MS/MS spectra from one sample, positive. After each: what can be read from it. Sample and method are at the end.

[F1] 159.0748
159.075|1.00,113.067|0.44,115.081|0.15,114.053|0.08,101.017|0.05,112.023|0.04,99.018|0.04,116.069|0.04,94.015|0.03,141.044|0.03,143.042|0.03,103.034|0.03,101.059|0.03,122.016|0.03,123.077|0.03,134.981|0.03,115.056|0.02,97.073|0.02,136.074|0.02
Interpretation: Precursor loses CH3NO to 114.053. Fragments with one fitting formula: 116.069 C5H10NO2+. RT 0.3 min.

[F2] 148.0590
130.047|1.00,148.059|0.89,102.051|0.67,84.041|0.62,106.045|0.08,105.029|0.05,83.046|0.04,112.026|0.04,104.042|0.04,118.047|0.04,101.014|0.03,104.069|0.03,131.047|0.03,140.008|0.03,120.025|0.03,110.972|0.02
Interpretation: Ion formula probably C5H10NO4+. A better scan would help confirm this. RT 0.3 min.

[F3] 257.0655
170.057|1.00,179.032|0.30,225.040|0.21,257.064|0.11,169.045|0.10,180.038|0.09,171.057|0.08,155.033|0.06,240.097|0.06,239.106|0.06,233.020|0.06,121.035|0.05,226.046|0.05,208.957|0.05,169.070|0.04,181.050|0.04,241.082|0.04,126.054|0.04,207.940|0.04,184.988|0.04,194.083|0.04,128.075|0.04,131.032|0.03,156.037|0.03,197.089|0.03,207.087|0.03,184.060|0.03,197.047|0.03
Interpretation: C11H13O7+; most likely C11H12O7 as [M+H]+. No structure assigned. A better scan would help confirm this. RT 0.4 min.

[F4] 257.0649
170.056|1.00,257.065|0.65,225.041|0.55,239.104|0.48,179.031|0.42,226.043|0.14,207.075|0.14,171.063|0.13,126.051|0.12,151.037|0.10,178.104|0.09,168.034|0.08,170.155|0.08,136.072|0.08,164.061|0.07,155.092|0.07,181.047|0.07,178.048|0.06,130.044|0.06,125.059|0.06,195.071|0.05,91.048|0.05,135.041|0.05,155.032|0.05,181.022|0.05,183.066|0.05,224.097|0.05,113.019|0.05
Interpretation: Ion formula C11H13O7+; adduct and structure open. A better scan would help confirm this. RT 0.4 min.

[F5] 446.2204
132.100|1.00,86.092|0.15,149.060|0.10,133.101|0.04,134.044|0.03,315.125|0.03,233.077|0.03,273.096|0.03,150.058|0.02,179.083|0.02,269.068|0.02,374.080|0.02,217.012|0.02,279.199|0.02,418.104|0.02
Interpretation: Ranked ion formulas (unconfirmed): C21H36NO7S+ (71% of fragment height). RT 0.4 min.

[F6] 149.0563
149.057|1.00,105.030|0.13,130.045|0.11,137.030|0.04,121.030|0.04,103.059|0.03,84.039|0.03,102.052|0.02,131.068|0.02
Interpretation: Ion formula probably C7H10NaO2+. A better scan would help confirm this. RT 0.5 min.

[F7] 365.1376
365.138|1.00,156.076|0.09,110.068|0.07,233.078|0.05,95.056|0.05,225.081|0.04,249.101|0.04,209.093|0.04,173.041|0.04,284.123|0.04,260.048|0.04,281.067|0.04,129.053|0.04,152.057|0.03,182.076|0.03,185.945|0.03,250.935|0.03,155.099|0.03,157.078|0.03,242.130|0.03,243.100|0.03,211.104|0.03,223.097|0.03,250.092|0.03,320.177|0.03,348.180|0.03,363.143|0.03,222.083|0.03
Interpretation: Ion formula probably C20H22NaO5+. Another ion of the same compound would help confirm this. RT 0.5 min.

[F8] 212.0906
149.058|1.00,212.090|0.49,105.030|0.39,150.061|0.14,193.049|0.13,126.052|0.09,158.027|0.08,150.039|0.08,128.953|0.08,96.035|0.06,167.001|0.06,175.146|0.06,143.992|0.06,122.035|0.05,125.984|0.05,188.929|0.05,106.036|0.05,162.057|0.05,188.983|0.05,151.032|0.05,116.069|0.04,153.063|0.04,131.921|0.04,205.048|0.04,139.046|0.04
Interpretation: C10H14NO4+; most likely C10H10O4 as [M+NH4]+. No structure assigned. RT 0.5 min.
Chance of each structure for C10H10O4 [M+NH4]+: 2-formyloxyethyl benzoate, O=COCCOC(=O)c1ccccc1 (in silico), p=0.19 | other, p=0.81

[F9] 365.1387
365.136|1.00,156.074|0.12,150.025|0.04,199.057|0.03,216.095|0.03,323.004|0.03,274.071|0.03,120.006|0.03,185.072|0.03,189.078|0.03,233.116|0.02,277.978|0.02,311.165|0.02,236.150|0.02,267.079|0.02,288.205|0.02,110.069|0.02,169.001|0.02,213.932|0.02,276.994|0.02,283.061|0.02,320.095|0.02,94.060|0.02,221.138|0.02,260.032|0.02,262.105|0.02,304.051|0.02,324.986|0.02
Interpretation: Ion formula probably C20H22NaO5+. Another ion of the same compound would help confirm this. RT 0.5 min.

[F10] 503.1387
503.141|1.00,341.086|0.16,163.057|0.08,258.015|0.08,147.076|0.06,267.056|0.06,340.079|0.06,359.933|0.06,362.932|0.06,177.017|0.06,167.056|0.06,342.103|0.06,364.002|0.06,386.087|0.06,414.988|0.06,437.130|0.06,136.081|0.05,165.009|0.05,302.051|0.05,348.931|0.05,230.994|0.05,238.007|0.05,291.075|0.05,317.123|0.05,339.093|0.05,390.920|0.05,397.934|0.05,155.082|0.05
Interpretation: Precursor loses C6H10O5 to 341.086. RT 0.5 min.

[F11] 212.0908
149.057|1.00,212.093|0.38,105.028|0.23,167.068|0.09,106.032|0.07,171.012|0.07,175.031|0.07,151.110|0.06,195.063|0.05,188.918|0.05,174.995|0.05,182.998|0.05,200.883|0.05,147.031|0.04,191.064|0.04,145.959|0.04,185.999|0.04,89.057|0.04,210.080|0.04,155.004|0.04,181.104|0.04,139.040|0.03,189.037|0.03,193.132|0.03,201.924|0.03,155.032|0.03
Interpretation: Assigned ions: 195.063 C10H11O4+, 167.068 C9H11O3+. Ion formula probably C10H14NO4+. Much of the strong signal is not assigned to this ion. RT 0.5 min.

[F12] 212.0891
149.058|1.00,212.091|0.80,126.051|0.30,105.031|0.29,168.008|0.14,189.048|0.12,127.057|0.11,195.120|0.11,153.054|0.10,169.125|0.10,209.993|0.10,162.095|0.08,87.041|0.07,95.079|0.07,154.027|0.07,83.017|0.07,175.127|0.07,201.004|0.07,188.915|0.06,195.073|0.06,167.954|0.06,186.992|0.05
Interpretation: Ion formula probably C10H14NO4+. A better scan would help confirm this. RT 0.5 min.

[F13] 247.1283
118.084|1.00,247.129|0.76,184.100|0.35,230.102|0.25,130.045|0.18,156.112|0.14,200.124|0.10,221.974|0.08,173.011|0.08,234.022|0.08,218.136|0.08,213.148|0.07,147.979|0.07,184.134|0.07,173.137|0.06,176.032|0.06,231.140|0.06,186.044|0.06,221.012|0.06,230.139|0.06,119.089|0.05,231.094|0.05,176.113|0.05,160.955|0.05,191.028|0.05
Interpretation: C10H19N2O5+; most likely C10H18N2O5 as [M+H]+. No structure assigned. RT 0.6 min.

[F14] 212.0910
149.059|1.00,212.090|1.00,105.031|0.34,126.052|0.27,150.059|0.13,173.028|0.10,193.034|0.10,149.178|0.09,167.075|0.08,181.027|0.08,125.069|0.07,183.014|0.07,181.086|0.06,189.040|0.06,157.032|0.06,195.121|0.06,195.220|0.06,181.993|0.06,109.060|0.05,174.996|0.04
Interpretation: Fragment formulas: 149.059 C9H9O2+, 105.031 C7H5O+. Ion formula probably C10H14NO4+. RT 0.6 min.
Chance of each structure for C10H10O4 [M+NH4]+: 2-formyloxyethyl benzoate, O=COCCOC(=O)c1ccccc1 (in silico), p=0.15 | other, p=0.85

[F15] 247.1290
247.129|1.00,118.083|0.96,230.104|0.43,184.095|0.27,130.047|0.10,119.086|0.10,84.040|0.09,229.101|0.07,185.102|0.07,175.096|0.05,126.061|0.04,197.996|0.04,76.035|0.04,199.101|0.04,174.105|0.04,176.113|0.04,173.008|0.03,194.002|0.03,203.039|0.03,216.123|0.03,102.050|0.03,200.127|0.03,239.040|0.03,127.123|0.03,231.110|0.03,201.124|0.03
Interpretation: Ion formula C10H19N2O5+; adduct and structure open. A better scan would help confirm this. RT 0.6 min.

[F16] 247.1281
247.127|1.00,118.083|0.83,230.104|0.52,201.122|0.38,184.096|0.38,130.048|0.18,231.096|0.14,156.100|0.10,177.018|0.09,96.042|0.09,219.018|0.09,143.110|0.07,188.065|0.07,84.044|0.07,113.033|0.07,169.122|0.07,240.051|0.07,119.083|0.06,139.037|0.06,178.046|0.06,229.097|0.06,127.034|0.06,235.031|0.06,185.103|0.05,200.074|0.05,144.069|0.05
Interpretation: Peaks explained: 231.096 C9H15N2O5+, 201.122 C9H17N2O3+, 184.096 C9H14NO3+, 156.100 C8H14NO2+, 130.048 C5H8NO3+, 84.044 C4H6NO+. C10H19N2O5+; most likely C10H18N2O5 as [M+H]+. No structure assigned. RT 0.6 min.

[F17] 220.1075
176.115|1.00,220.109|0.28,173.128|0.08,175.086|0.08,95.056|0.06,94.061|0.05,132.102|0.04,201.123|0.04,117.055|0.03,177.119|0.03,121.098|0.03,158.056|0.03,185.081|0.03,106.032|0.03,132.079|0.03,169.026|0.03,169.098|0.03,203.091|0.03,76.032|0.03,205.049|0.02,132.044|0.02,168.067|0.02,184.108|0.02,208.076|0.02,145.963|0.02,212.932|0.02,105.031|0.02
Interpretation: Ion formula probably C11H14N3O2+. The call may need more than this one scan. RT 0.7 min.

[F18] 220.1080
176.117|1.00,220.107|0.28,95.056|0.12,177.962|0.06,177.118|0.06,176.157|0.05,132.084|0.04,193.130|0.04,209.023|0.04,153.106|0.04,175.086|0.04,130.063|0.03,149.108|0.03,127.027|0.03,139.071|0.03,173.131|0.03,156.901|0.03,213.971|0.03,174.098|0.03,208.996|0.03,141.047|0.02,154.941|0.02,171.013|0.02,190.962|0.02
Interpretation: Ranked ion formulas (unconfirmed): C11H14N3O2+ (29% of fragment height). Precursor loses CO2 to 176.117. RT 0.7 min.

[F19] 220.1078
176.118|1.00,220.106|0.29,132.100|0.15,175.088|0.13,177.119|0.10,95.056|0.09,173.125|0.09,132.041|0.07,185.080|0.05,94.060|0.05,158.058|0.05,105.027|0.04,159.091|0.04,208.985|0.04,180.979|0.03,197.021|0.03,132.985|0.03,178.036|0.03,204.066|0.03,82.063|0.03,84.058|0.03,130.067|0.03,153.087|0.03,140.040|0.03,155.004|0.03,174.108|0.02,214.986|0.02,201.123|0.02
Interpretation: Ion formula probably C11H14N3O2+. The call may need more than this one scan. RT 0.7 min.

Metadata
Species: Homo sapiens
Acquired on: maXis
Material: skin
Clinical group: healthy
Dataset: DrugMetabolism
